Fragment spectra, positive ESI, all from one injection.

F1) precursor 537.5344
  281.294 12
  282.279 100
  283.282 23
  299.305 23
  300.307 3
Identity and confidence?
[M+H]+ of C34H68N2O2; a weak lead is N-[2-(hexadecanoylamino)ethyl]hexadecanamide, CCCCCCCCCCCCCCCC(=O)NCCNC(=O)CCCCCCCCCCCCCCC or something close to it. tR 715 s.
Chance of each structure for C34H68N2O2 [M+H]+: 0.68 N-[2-(hexadecanoylamino)ethyl]hexadecanamide, CCCCCCCCCCCCCCCC(=O)NCCNC(=O)CCCCCCCCCCCCCCC | 0.32 none of these
Annotated peaks: 299.305 C18H39N2O+ | 282.279 C18H36NO+ | 281.294 C18H37N2+

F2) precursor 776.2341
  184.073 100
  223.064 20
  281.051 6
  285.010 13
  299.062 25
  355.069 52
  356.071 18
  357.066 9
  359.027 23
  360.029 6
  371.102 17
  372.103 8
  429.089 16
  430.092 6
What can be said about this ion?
Likely siloxane background ion. tR 631 s.

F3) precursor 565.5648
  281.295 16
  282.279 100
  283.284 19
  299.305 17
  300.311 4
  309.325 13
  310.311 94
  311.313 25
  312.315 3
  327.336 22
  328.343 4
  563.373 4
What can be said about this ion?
[M+H]+ of C36H72N2O2; probably N-[2-(hexadecanoylamino)ethyl]octadecanamide, CCCCCCCCCCCCCCCCCC(=O)NCCNC(=O)CCCCCCCCCCCCCCC or a near isomer. Likely class: Fatty Acyls. tR 784 s.
Chance of each structure for C36H72N2O2 [M+H]+: 0.73 N-[2-(hexadecanoylamino)ethyl]octadecanamide, CCCCCCCCCCCCCCCCCC(=O)NCCNC(=O)CCCCCCCCCCCCCCC | 0.27 none of these
Annotated peaks: 327.336 C20H43N2O+ | 310.311 C20H40NO+ | 309.325 C20H41N2+ | 299.305 C18H39N2O+ | 282.279 C18H36NO+ | 281.295 C18H37N2+

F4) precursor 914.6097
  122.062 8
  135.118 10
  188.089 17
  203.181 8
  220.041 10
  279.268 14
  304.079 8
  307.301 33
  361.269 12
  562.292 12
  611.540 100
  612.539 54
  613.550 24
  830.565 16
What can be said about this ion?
Best ion formula, uncertain: C49H89NO12P+. tR 567 s.
Annotated peaks: 830.565 C45H83O11P+• | 611.540 C41H71O3+ | 562.292 C27H47O10P+• | 307.301 C21H39O+ | 304.079 C8H19NO9P+ | 279.268 C19H35O+

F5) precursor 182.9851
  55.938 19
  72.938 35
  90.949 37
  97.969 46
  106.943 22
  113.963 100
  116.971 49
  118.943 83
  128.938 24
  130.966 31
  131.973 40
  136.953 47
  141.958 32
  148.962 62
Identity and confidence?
Likely inorganic or metal-containing ion. tR 802 s.

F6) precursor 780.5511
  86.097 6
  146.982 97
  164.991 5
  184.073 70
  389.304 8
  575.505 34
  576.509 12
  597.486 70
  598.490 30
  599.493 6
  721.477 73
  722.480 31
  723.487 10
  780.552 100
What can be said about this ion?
Tentatively the lipid PC 34:2 (C42H80NO8P, [M+Na]+). tR 791 s.
Annotated peaks: 780.552 precursor | 721.477 C39H71NaO8P+ loss of C3H9N | 575.505 C37H67O4+ | 146.982 C2H5NaO4P+ | 86.097 C5H12N+

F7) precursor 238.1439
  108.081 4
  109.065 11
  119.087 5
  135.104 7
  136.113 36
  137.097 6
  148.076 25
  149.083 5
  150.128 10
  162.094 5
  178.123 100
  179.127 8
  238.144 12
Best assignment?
Ion C13H20NO3+, likely [M+H]+ of C13H19NO3; structure open. tR 325 s.
Annotated peaks: 238.144 precursor | 178.123 C11H16NO+ loss of C2H4O2 | 150.128 C10H16N+ loss of C3H4O3 | 148.076 C9H10NO+ loss of C4H10O2 | 137.097 C9H13O+ | 136.113 C9H14N+ | 109.065 C7H9O+ | 108.081 C7H10N+

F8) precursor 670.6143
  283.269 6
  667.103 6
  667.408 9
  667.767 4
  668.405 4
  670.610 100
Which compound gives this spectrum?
Composition C42H81NNaO3+; not identified further. This ion alone may not settle the call. tR 700 s.

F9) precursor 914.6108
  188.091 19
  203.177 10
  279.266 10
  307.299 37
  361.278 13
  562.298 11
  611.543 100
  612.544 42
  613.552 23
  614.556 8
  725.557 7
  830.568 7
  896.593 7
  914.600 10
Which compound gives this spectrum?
Best ion formula, uncertain: C49H89NO12P+. tR 570 s.
Annotated peaks: 830.568 C48H81NO8P+ loss of CH8O4 | 725.557 C42H77O9+ | 611.543 C41H71O3+ | 562.298 C23H49NO12P+ | 361.278 C26H35N+• | 307.299 C21H39O+ | 188.091 C8H14NO4+

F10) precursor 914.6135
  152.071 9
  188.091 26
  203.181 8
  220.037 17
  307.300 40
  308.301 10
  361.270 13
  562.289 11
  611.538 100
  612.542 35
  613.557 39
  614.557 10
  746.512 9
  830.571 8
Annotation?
Best ion formula, uncertain: C49H89NO12P+. tR 579 s.
Annotated peaks: 830.571 C48H81NO8P+ loss of CH8O4 | 613.557 C41H73O3+ | 611.538 C41H71O3+ | 562.289 C27H47O10P+• | 307.300 C21H39O+ | 220.037 C7H11NO5P+ | 188.091 C8H14NO4+ | 152.071 C8H10NO2+

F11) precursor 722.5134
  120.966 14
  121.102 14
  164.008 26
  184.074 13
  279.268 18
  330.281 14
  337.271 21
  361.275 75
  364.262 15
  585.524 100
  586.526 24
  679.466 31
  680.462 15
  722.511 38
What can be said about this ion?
Ion C39H74NNaO7P+, likely [M+Na]+ of C39H74NO7P; structure open. tR 608 s.
Annotated peaks: 722.511 precursor | 680.462 C36H68NNaO7P+ loss of C3H6 | 679.466 C37H69NaO7P+ loss of C2H5N | 361.275 C23H37O3+ | 337.271 C19H38NaO3+ | 330.281 C22H36NO+ | 279.268 C19H35O+ | 164.008 C2H8NNaO4P+ | 121.102 C9H13+

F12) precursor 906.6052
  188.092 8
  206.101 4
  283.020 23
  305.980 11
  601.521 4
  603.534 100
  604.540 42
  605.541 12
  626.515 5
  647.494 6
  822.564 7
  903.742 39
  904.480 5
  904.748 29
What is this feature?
[M+H]+ of C47H88NO13P; a weak lead is CCCCCC=CCC=CCCCCCCCC(=O)OC(COC(=O)CCCCCCCCCCCCCCCCC)COP(=O)(O)OCCNCC1(O)OCC(O)C(O)C1O or something close to it. Likely class: Glycerophospholipids. This scan alone may not settle the call. tR 599 s.
Chance of each structure for C47H88NO13P [M+H]+: 0.23 CCCCCC=CCC=CCCCCCCCC(=O)OC(COC(=O)CCCCCCCCCCCCCCCCC)COP(=O)(O)OCCNCC1(O)OCC(O)C(O)C1O | 0.77 none of these
Annotated peaks: 822.564 C46H81NO9P+ loss of CH8O4 | 626.515 C33H73NO7P+ | 603.534 C39H71O4+ | 601.521 C39H69O4+ | 188.092 C8H14NO4+

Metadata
Acquired on: maXis
Sample metadata: method: C18 RP-UHPLC, positive mode LC-MS/MS, Bruker maXis Impact; run type: blank
Study: GFOP - Food - Plate22 grain complex
